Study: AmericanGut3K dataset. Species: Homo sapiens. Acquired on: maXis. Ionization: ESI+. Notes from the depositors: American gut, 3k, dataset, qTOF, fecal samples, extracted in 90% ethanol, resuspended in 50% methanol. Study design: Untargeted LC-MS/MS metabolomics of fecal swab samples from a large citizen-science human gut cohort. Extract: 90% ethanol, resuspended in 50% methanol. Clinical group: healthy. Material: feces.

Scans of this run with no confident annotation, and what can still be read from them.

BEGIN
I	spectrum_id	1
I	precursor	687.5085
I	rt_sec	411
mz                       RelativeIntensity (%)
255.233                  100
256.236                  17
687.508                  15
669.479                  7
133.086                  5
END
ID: Tentative composition C35H73O12+. Likely class: Organooxygen compounds. The selected precursor is its M+2 isotope peak.

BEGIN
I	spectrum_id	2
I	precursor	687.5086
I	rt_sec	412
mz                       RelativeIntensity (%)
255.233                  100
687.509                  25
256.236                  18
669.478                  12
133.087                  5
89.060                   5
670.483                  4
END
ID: C35H73O12+; most likely C35H72O12 as [M+H]+. No structure assigned. Likely class: Organooxygen compounds. The selected precursor is its M+2 isotope peak.

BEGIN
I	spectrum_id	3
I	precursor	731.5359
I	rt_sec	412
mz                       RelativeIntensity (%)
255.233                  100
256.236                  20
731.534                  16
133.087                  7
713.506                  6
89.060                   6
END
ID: Tentative composition C37H77O13+. The selected precursor is its M+2 isotope peak.

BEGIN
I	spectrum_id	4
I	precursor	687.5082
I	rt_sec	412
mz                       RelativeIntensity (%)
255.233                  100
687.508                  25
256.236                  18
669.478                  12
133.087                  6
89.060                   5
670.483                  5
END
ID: C35H73O12+; most likely C35H72O12 as [M+H]+. No structure assigned. Likely class: Organooxygen compounds. The selected precursor is its M+2 isotope peak.

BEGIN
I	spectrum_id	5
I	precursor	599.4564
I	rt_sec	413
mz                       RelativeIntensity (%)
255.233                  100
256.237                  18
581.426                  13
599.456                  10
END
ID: Tentative composition C31H65O10+. The selected precursor is its M+2 isotope peak.

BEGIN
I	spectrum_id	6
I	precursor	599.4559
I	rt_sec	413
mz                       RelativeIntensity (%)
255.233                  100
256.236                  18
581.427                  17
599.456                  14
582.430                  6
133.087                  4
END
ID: Tentative composition C31H65O10+. The selected precursor is its M+2 isotope peak.

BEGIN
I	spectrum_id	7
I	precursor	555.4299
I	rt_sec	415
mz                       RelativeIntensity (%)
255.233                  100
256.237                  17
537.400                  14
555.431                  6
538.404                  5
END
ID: Ranked ion formulas (unconfirmed): C30H59N4O3S+ (70% of fragment height). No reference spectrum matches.

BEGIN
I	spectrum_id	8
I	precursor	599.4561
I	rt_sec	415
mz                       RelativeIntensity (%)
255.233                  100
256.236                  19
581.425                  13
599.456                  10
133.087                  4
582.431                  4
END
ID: Tentative composition C31H65O10+. The selected precursor is its M+2 isotope peak.

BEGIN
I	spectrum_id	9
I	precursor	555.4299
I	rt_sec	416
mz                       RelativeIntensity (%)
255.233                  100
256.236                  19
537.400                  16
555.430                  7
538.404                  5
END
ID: Ranked ion formulas (unconfirmed): C30H59N4O3S+ (77% of fragment height). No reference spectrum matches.

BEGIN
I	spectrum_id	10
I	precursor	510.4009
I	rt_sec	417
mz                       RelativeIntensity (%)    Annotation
255.233                  100                      C16H31O2+
256.236                  17
493.374                  13                       C26H53O8+ (NH3 lost)
510.401                  9                        C26H56NO8+ precursor
END
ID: [M+NH4]+ of C26H52O8; a weak lead is CCCCCCCCCCCCCC(=O)OCCOCCOCCOCCOCCOCCO or something close to it. Likely class: Fatty Acyls.
Candidates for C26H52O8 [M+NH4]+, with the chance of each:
CCCCCCCCCCCCCC(=O)OCCOCCOCCOCCOCCOCCO 60%
not listed 40%

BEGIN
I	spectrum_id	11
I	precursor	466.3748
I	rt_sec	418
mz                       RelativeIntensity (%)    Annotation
255.233                  100                      C16H31O2+
256.236                  16
449.346                  9                        C24H49O7+ (NH3 lost)
END
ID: [M+NH4]+ of C24H48O7; a weak lead is CCCCCCCCCCCCCC(=O)OCCOCCOCCOCCOCCO or something close to it. Likely class: Fatty Acyls.
Candidates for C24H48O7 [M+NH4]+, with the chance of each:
CCCCCCCCCCCCCC(=O)OCCOCCOCCOCCOCCO 67%
not listed 33%

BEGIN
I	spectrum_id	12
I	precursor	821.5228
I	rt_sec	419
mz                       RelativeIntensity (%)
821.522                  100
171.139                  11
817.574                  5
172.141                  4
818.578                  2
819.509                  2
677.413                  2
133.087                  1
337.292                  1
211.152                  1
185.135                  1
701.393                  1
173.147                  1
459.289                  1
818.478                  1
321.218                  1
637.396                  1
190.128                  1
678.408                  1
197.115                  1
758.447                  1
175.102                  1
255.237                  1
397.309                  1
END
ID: Tentative composition C40H78NaO15+. This scan alone may not settle the call.

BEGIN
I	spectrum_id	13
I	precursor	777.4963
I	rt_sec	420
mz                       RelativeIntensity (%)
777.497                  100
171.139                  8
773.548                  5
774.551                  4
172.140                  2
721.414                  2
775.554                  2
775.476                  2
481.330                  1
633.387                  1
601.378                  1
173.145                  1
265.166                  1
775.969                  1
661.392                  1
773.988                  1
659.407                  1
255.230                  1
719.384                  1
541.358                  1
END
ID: Tentative composition C38H74NaO14+.

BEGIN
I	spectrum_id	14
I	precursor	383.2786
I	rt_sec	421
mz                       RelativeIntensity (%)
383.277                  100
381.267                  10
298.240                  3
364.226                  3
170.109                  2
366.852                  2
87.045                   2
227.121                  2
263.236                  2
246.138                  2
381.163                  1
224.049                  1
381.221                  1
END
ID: Tentative composition C22H39O5+. This scan alone may not settle the call.

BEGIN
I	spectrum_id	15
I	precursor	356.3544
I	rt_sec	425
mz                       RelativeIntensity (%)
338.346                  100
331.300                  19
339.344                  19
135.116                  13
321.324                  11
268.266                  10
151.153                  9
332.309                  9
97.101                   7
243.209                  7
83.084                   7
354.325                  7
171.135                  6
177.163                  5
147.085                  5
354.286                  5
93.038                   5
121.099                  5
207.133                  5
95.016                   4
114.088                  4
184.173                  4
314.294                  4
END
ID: The ion is C22H46NO2+. This scan alone may not settle the call.

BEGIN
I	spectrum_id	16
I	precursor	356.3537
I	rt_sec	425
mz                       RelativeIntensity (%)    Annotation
338.342                  100                      C22H44NO+ (H2O lost)
339.345                  34
331.310                  16
83.087                   14
332.301                  12
77.008                   10
154.170                  10
171.178                  9
125.101                  8
81.072                   8
109.103                  7
295.191                  7
143.126                  7
150.105                  7
275.198                  7
128.105                  7
207.174                  7
86.060                   6                        C4H8NO+
268.267                  6
125.136                  6
313.302                  6
321.305                  6
340.368                  6
333.297                  6
84.080                   5                        C5H10N+
185.984                  5
334.315                  5
129.073                  5
287.200                  5
303.307                  5
349.837                  5
296.260                  5
183.136                  4
167.147                  4
END
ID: C22H46NO2+; most likely C22H45NO2 as [M+H]+. No structure assigned.
